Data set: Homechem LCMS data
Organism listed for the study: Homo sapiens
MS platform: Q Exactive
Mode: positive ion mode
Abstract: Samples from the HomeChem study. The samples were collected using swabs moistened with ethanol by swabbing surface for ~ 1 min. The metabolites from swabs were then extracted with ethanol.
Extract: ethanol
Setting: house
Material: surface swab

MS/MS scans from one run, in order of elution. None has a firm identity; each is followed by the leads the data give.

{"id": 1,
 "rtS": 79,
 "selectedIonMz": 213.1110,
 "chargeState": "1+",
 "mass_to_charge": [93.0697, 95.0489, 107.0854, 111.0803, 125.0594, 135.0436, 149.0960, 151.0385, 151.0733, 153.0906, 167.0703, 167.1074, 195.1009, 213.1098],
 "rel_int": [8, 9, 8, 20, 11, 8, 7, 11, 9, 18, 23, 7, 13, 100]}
Precursor loses H2O to 195.1009, C2H6O to 167.0703, C2H4O2 to 153.0906, CH2O2 + H2O to 149.0960. Fragments with one fitting formula: 149.0960 C10H13O+, 111.0803 C7H11O+, 107.0854 C8H11+, 95.0489 C6H7O+, 93.0697 C7H9+.

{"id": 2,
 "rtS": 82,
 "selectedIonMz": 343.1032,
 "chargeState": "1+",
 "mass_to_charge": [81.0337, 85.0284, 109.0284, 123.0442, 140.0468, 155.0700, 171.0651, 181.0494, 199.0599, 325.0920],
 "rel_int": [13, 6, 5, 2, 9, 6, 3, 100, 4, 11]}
Tentatively COc1cc(C(=O)OCC2OC(O)C(O)C(O)C2O)cc(OC)c1O or a related isomer (C15H20O10, [M+H-H2O]+).
Candidates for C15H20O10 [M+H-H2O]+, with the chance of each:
  0.59 COc1cc(C(=O)OCC2OC(O)C(O)C(O)C2O)cc(OC)c1O
  0.05 Benzoic acid + 1O, 2MeO, O-Hex, COc1cc(C(=O)OC2OC(CO)C(O)C(O)C2O)cc(OC)c1O
  0.36 none of these
Assigned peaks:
  325.0920 C15H17O8+ (loss of H2O)
  181.0494 C9H9O4+ (loss of C6H10O5)
  155.0700 C8H11O3+ (loss of C7H8O6)
  109.0284 C6H5O2+
  85.0284 C4H5O2+
  81.0337 C5H5O+

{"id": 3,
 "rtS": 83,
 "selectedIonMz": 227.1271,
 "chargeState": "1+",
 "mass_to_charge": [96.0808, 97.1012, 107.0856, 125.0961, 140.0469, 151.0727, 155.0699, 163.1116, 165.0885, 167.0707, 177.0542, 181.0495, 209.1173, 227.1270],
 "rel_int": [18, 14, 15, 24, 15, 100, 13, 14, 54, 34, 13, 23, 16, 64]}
Composition C12H19O4+; not identified further. This scan alone may not settle the call.

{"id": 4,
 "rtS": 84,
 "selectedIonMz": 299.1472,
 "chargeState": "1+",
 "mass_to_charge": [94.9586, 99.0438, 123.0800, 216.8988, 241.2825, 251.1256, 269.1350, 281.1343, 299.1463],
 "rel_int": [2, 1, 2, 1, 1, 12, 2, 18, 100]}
Ion formula probably C13H24NaO6+. This scan alone may not settle the call.

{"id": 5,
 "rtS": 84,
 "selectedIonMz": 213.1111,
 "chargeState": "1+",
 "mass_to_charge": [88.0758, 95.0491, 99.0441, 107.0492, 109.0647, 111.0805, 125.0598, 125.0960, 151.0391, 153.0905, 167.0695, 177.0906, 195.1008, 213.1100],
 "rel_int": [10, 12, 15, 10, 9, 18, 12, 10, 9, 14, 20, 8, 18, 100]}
Precursor loses H2O to 195.1008, 2 H2O to 177.0906, C2H6O to 167.0695, C2H4O2 to 153.0905. Fragments with one fitting formula: 125.0598 C7H9O2+, 111.0805 C7H11O+, 109.0647 C7H9O+, 107.0492 C7H7O+, 99.0441 C5H7O2+, 95.0491 C6H7O+, 88.0758 C4H10NO+.

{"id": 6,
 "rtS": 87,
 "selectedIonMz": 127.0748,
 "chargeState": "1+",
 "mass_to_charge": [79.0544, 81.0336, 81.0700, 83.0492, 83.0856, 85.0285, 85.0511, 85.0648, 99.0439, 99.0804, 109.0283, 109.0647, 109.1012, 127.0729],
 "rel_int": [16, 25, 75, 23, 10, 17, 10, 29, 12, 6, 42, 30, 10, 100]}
Precursor loses H2O to 109.0647, C2H2O to 85.0648, CH2O2 to 81.0700, C2H6O to 81.0336. Fragments with one fitting formula: 109.0647 C7H9O+, 99.0804 C6H11O+, 99.0439 C5H7O2+, 85.0648 C5H9O+, 85.0285 C4H5O2+, 83.0856 C6H11+, 83.0492 C5H7O+, 81.0700 C6H9+, 81.0336 C5H5O+, 79.0544 C6H7+.

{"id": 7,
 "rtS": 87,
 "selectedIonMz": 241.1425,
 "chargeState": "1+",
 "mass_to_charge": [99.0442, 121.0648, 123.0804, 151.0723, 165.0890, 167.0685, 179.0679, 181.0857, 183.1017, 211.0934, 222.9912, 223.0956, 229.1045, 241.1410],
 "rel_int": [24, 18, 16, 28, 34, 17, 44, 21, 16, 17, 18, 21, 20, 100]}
Fragments with one fitting formula: 121.0648 C8H9O+, 99.0442 C5H7O2+.

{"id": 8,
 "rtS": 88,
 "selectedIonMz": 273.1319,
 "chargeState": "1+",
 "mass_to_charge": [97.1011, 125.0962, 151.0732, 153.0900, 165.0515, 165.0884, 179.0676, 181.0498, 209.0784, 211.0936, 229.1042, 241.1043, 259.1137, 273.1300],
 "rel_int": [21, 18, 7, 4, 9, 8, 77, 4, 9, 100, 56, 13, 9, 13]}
Fragments with one fitting formula: 97.1011 C7H13+.

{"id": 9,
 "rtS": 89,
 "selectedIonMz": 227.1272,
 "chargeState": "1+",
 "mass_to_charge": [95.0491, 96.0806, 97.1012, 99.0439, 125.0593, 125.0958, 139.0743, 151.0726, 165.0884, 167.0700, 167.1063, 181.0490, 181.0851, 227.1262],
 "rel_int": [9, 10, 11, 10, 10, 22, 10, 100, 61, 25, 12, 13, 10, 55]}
Precursor loses C2H4O2 to 167.1063. Fragments with one fitting formula: 99.0439 C5H7O2+, 97.1012 C7H13+, 96.0806 C6H10N+, 95.0491 C6H7O+.

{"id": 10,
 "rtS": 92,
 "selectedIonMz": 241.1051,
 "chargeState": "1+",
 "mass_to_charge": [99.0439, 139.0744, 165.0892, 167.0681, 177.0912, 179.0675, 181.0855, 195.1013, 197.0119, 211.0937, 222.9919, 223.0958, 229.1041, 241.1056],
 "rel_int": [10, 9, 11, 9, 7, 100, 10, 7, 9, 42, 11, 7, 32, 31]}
Tentative formulas, best first: C10H18NaO5+ (75% of fragment height). Precursor loses CH2O to 211.0937. Fragments with one fitting formula: 99.0439 C5H7O2+.

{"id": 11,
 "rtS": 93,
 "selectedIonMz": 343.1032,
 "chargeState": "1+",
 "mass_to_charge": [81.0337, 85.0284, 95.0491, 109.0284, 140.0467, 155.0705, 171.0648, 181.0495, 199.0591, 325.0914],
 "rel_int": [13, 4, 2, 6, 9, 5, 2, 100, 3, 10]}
Tentatively COc1cc(C(=O)OCC2OC(O)C(O)C(O)C2O)cc(OC)c1O or a related isomer (C15H20O10, [M+H-H2O]+).
Candidates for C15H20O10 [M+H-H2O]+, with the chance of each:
  0.59 COc1cc(C(=O)OCC2OC(O)C(O)C(O)C2O)cc(OC)c1O
  0.05 Benzoic acid + 1O, 2MeO, O-Hex, COc1cc(C(=O)OC2OC(CO)C(O)C(O)C2O)cc(OC)c1O
  0.36 none of these
Assigned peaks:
  325.0914 C15H17O8+ (loss of H2O)
  181.0495 C9H9O4+ (loss of C6H10O5)
  155.0705 C8H11O3+ (loss of C7H8O6)
  109.0284 C6H5O2+
  81.0337 C5H5O+

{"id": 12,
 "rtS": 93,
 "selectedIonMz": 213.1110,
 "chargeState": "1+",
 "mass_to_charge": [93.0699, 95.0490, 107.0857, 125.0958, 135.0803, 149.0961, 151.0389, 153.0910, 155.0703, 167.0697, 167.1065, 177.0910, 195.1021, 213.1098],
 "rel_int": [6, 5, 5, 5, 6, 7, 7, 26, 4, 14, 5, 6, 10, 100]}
Precursor loses 2 H2O to 177.0910, C2H6O to 167.0697, C2H4O2 to 153.0910, CH2O2 + H2O to 149.0961. Fragments with one fitting formula: 155.0703 C8H11O3+, 149.0961 C10H13O+, 107.0857 C8H11+, 95.0490 C6H7O+, 93.0699 C7H9+.

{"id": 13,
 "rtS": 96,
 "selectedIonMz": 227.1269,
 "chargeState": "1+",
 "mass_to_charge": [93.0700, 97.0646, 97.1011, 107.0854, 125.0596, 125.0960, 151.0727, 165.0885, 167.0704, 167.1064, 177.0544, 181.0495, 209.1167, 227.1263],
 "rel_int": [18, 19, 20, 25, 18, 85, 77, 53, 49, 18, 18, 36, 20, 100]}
Ion formula probably C12H19O4+.
Assigned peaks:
  227.1263 precursor
  209.1167 C12H17O3+ (loss of H2O)
  167.1064 C10H15O2+ (loss of C2H4O2)
  167.0704 C9H11O3+ (loss of C3H8O)
  125.0596 C7H9O2+ (loss of C5H10O2)
  107.0854 C8H11+ (loss of C4H8O4)
  97.1011 C7H13+ (loss of C5H6O4)
  97.0646 C6H9O+ (loss of C6H10O3)
  93.0700 C7H9+ (loss of C5H10O4)

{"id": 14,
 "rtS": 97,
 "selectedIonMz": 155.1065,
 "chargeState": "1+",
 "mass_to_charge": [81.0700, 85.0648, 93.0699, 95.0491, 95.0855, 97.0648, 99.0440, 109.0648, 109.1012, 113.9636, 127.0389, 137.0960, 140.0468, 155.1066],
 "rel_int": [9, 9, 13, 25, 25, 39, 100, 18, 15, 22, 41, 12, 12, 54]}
C9H15O2+; most likely C9H14O2 as [M+H]+. No structure assigned.
Assigned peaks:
  155.1066 precursor
  137.0960 C9H13O+ (loss of H2O)
  109.1012 C8H13+ (loss of CH2O2)
  109.0648 C7H9O+ (loss of C2H6O)
  99.0440 C5H7O2+ (loss of C4H8)
  97.0648 C6H9O+ (loss of C3H6O)
  95.0855 C7H11+ (loss of C2H4O2)
  95.0491 C6H7O+ (loss of C3H8O)
  93.0699 C7H9+ (loss of C2H6O2)
  85.0648 C5H9O+ (loss of C4H6O)
  81.0700 C6H9+ (loss of C3H6O2)

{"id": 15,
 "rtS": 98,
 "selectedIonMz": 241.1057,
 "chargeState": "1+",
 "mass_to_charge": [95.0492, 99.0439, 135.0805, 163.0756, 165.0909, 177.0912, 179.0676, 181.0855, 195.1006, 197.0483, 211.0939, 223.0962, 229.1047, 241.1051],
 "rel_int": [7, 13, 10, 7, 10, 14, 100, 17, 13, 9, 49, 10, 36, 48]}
Composition C12H17O5+; not identified further. This scan alone may not settle the call.

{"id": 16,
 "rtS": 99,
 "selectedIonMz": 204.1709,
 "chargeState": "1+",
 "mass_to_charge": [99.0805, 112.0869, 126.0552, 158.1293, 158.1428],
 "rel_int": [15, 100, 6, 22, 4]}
Ion formula probably C9H22N3O2+.
Candidates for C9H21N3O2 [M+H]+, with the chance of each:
  0.42 2-(4,4-diethoxybutyl)guanidine, CCOC(CCCN=C(N)N)OCC
  0.58 none of these
Assigned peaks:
  158.1293 C7H16N3O+ (loss of C2H6O)
  112.0869 C5H10N3+ (loss of C4H12O2)
  99.0805 C6H11O+ (loss of C3H11N3O)

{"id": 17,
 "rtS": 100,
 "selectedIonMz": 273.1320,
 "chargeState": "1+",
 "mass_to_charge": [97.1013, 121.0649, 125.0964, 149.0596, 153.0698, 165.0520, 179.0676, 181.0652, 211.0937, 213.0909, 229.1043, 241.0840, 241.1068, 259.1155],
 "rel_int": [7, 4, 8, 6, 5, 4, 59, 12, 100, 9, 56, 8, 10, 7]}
Fragments with one fitting formula: 97.1013 C7H13+.

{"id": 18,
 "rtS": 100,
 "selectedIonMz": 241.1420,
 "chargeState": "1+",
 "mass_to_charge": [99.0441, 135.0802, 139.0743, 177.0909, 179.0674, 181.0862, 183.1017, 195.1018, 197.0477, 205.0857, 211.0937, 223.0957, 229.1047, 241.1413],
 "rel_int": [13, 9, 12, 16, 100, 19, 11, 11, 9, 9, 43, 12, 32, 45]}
Composition C13H21O4+; not identified further. This scan alone may not settle the call.

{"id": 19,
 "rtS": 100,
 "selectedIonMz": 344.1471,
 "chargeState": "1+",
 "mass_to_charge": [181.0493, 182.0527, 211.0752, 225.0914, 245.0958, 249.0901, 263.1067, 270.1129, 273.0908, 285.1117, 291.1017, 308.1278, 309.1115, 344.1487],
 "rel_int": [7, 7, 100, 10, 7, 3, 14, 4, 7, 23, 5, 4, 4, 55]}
Ion formula probably C19H22NO5+.
Assigned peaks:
  344.1487 precursor
  291.1017 C19H15O3+ (loss of 2 H2O + NH3)
  285.1117 C17H17O4+ (loss of C2H5NO)
  273.0908 C19H13O2+ (loss of H9NO3)
  270.1129 C16H16NO3+ (loss of C3H6O2)
  263.1067 C18H15O2+ (loss of CH7NO3)
  245.0958 C18H13O+ (loss of CH9NO4)
  225.0914 C15H13O2+ (loss of C4H9NO3)
  211.0752 C14H11O2+ (loss of C5H11NO3)
  181.0493 C9H9O4+ (loss of C10H13NO)

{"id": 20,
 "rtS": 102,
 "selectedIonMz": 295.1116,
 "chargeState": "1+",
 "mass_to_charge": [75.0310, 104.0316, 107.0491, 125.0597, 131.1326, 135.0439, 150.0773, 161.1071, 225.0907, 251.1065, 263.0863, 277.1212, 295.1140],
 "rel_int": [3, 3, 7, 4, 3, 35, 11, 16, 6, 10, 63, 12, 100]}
Precursor loses CH4O to 263.0863. Fragments with one fitting formula: 161.1071 C10H13N2+, 150.0773 C6H8N5+, 125.0597 C7H9O2+, 107.0491 C7H7O+.

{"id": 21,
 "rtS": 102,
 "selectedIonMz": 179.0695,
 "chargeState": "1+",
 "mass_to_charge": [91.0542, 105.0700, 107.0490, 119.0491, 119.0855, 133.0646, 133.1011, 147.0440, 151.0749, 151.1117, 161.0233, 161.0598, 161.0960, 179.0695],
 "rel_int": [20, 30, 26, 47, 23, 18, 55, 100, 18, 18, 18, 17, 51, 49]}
Tentatively Methyl 4-hydroxycinnamate, COC(=O)C=Cc1ccc(O)cc1 or a related isomer (C10H10O3, [M+H]+).
Candidates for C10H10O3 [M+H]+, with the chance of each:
  0.33 Methyl 4-hydroxycinnamate, COC(=O)C=Cc1ccc(O)cc1
  0.07 Coniferyl aldehyde, COc1cc(C=CC=O)ccc1O
  0.60 none of these
Assigned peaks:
  179.0695 precursor
  161.0598 C10H9O2+ (loss of H2O)
  151.0749 C9H11O2+ (loss of CO)
  147.0440 C9H7O2+ (loss of CH4O)
  133.0646 C9H9O+ (loss of CH2O2)
  119.0491 C8H7O+ (loss of C2H4O2)
  107.0490 C7H7O+ (loss of C3H4O2)
  105.0700 C8H9+ (loss of C2H2O3)
  91.0542 C7H7+ (loss of C3H4O3)

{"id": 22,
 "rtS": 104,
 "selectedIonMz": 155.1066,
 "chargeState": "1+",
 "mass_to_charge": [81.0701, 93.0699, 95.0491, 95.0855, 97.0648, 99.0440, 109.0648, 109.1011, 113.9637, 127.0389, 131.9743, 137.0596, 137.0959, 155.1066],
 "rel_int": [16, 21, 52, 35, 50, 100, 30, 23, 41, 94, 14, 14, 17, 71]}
C9H15O2+; most likely C9H14O2 as [M+H]+. No structure assigned.
Assigned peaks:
  155.1066 precursor
  137.0959 C9H13O+ (loss of H2O)
  109.1011 C8H13+ (loss of CH2O2)
  109.0648 C7H9O+ (loss of C2H6O)
  99.0440 C5H7O2+ (loss of C4H8)
  97.0648 C6H9O+ (loss of C3H6O)
  95.0855 C7H11+ (loss of C2H4O2)
  95.0491 C6H7O+ (loss of C3H8O)
  93.0699 C7H9+ (loss of C2H6O2)
  81.0701 C6H9+ (loss of C3H6O2)

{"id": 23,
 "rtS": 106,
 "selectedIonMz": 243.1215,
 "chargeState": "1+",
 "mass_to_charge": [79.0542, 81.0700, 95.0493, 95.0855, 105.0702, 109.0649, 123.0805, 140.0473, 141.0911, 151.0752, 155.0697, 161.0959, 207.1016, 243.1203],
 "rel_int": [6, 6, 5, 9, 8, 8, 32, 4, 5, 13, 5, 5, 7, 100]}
Tentatively Lidamidine, CNC(=N)NC(=O)Nc1c(C)cccc1C (C11H16N4O, [M+Na]+). This scan alone may not settle the call.
Candidates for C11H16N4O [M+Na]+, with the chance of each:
  0.57 Lidamidine, CNC(=N)NC(=O)Nc1c(C)cccc1C
  0.43 none of these
Assigned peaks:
  243.1203 precursor
  155.0697 C9H10NNa+•
  140.0473 C8H7NNa+ (loss of C3H9N3O)
  109.0649 C7H9O+ (loss of C4H7N4Na)
  105.0702 C8H9+ (loss of C3H7N4NaO)
  95.0855 C7H11+ (loss of C4H5N4NaO)
  95.0493 C6H7O+ (loss of C5H9N4Na)
  81.0700 C6H9+ (loss of C5H7N4NaO)
  79.0542 C6H7+ (loss of C5H9N4NaO)

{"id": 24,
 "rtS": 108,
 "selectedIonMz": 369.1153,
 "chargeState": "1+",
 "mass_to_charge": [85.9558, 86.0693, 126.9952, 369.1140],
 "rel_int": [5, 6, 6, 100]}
Ion formula probably C15H22NaO9+. This scan alone may not settle the call.

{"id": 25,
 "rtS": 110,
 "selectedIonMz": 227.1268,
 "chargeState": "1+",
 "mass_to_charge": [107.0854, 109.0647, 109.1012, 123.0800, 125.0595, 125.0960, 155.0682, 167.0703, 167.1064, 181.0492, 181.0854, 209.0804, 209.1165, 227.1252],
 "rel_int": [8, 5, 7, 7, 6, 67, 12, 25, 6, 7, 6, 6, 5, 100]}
Tentative formulas, best first: C12H19O4+ (77% of fragment height). Top candidate: [M+H]+ of C12H18O4. Under C12H19O4+: main product ions: 209.1165 C12H17O3+, 181.0854 C10H13O3+, 167.1064 C10H15O2+, 167.0703 C9H11O3+, 125.0595 C7H9O2+, 109.1012 C8H13+, 109.0647 C7H9O+, 107.0854 C8H11+.

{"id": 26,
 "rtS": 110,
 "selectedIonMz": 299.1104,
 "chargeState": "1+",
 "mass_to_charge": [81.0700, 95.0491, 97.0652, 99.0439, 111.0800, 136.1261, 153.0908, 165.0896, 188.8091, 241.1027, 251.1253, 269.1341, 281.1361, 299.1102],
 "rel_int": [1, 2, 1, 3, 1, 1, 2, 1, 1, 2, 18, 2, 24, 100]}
Fragments with one fitting formula: 99.0439 C5H7O2+, 97.0652 C6H9O+, 95.0491 C6H7O+, 81.0700 C6H9+.

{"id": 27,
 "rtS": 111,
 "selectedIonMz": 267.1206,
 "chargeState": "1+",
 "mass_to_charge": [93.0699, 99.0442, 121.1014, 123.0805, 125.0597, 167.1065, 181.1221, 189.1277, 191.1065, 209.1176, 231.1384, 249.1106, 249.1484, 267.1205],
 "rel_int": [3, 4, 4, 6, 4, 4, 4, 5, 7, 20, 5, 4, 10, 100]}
C12H20NaO5+; most likely C12H20O5 as [M+Na]+. No structure assigned.
Assigned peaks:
  267.1205 precursor
  249.1106 C12H18NaO4+ (loss of H2O)
  209.1176 C12H17O3+ (loss of H3NaO2)
  191.1065 C12H15O2+ (loss of H5NaO3)
  181.1221 C11H17O2+ (loss of CH3NaO3)
  167.1065 C10H15O2+ (loss of C2H5NaO3)
  125.0597 C7H9O2+ (loss of C5H11NaO3)
  99.0442 C5H7O2+ (loss of C7H13NaO3)
  93.0699 C7H9+ (loss of C5H11NaO5)

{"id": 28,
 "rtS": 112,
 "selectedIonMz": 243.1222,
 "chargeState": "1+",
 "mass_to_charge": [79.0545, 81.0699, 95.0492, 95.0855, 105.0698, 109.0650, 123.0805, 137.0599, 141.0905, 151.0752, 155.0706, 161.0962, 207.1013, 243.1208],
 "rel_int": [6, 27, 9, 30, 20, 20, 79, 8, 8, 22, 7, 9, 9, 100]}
Tentatively Lidamidine, CNC(=N)NC(=O)Nc1c(C)cccc1C (C11H16N4O, [M+Na]+). This scan alone may not settle the call.
Candidates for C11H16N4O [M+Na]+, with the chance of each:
  0.52 Lidamidine, CNC(=N)NC(=O)Nc1c(C)cccc1C
  0.48 none of these
Assigned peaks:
  243.1208 precursor
  109.0650 C7H9O+ (loss of C4H7N4Na)
  105.0698 C8H9+ (loss of C3H7N4NaO)
  95.0855 C7H11+ (loss of C4H5N4NaO)
  95.0492 C6H7O+ (loss of C5H9N4Na)
  81.0699 C6H9+ (loss of C5H7N4NaO)
  79.0545 C6H7+ (loss of C5H9N4NaO)

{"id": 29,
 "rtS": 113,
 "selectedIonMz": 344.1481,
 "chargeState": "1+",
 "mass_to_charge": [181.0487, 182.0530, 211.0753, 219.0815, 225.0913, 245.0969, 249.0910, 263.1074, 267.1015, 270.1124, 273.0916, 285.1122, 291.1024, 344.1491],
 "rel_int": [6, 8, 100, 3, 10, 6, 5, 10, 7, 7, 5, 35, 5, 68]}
Ion formula probably C19H22NO5+.
Assigned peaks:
  344.1491 precursor
  291.1024 C19H15O3+ (loss of 2 H2O + NH3)
  285.1122 C17H17O4+ (loss of C2H5NO)
  273.0916 C19H13O2+ (loss of H9NO3)
  270.1124 C16H16NO3+ (loss of C3H6O2)
  267.1015 C17H15O3+ (loss of C2H7NO2)
  263.1074 C18H15O2+ (loss of CH7NO3)
  249.0910 C17H13O2+ (loss of C2H9NO3)
  245.0969 C18H13O+ (loss of CH9NO4)
  225.0913 C15H13O2+ (loss of C4H9NO3)
  211.0753 C14H11O2+ (loss of C5H11NO3)
  181.0487 C9H9O4+ (loss of C10H13NO)
